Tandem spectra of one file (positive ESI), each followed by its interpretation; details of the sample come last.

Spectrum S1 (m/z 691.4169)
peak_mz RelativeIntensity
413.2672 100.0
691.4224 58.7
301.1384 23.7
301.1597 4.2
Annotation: Ion formula probably C40H60NaO8+. Confidence 0.69. RT = 7.5 min

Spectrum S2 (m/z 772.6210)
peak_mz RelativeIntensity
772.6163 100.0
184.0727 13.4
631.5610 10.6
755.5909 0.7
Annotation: Assigned ions: 755.5909 C44H84O7P+, 184.0727 C5H15NO4P+. C44H87NO7P+; most likely C44H86NO7P as [M+H]+. No structure assigned. Class: Glycerophospholipids. Confidence 0.84. RT = 7.5 min

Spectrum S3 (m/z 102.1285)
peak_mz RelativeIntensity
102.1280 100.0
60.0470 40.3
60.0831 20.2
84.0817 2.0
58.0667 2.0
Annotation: Ion formula probably C6H16N+. RT = 7.6 min

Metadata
Run type: pooled QC
Method: positive mode QTOF lipidomics
Dataset: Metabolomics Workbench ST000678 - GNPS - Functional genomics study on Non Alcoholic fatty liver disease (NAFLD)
Tags: Metabolomics Workbench, ST000678, MS analysis
